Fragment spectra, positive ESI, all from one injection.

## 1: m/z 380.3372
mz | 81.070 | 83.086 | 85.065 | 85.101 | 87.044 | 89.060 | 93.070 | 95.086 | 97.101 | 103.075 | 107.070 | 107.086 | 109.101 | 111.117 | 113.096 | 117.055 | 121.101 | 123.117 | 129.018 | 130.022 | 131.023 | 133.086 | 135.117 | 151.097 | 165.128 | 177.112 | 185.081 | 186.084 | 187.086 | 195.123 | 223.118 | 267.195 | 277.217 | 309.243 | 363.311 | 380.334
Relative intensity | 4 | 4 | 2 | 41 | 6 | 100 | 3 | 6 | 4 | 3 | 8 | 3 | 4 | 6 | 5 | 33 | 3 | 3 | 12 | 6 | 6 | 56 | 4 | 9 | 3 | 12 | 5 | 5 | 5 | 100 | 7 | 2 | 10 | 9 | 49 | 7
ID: Mass differences fit NH3 to 363.311. Peaks explained: 363.311 C20H43O5+, 195.123 C8H19O5+. Likely 3,6,9,12-Tetraoxatetracosan-1-ol, CCCCCCCCCCCCOCCOCCOCCOCCO or a close isomer (C20H42O5, [M+NH4]+). Likely class: Organooxygen compounds. It comes off at 644 s.
Chance of each structure for C20H42O5 [M+NH4]+: 80% 3,6,9,12-Tetraoxatetracosan-1-ol, CCCCCCCCCCCCOCCOCCOCCOCCO; 6% 2-[2-[2-[2-(3-methylundecoxy)ethoxy]ethoxy]ethoxy]ethanol, CCCCCCCCC(C)CCOCCOCCOCCOCCO; 14% not listed

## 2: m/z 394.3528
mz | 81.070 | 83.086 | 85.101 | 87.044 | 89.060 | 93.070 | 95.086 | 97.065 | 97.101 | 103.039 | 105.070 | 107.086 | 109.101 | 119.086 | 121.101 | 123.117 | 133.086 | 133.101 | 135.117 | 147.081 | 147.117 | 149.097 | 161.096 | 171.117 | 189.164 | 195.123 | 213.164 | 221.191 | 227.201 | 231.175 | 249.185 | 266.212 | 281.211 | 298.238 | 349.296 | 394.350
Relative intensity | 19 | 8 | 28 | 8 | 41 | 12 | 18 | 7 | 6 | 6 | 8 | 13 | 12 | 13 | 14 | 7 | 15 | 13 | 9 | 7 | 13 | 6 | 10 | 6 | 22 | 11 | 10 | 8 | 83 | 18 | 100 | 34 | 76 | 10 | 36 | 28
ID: Mass differences fit C2H7N to 349.296. Assigned ions: 349.296 C19H41O5+, 189.164 C14H21+, 85.101 C6H13+. Ion C21H48NO5+, likely [M+NH4]+ of C21H44O5; structure open. It comes off at 646 s.

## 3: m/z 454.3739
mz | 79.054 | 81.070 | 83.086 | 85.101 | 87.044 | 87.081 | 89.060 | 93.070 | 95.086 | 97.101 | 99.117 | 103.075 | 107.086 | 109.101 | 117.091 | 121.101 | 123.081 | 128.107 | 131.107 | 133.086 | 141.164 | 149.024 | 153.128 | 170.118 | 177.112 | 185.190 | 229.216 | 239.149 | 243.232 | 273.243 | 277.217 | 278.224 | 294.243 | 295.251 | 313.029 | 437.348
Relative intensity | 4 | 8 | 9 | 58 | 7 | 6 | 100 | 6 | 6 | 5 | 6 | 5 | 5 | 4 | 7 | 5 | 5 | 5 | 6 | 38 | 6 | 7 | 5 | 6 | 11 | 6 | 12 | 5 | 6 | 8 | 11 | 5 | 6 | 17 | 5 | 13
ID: Mass differences fit NH3 to 437.348. Fragments: 89.060 C4H9O2+, 85.101 C6H13+. Tentatively CCCCCCCCCCCOCCOCCOCCOCCOCCOCCO or a related isomer (C23H48O7, [M+NH4]+). Likely class: Organooxygen compounds. It comes off at 645 s.

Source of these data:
Source given for the study: environmental samples
MS platform: Q Exactive
Study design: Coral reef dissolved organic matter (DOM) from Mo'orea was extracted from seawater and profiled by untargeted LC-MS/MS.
Material: seawater DOM (PPL extract)
Method: Q Exactive LC-MS/MS, PPL extract
Setting: coral reef, Mo'orea
Data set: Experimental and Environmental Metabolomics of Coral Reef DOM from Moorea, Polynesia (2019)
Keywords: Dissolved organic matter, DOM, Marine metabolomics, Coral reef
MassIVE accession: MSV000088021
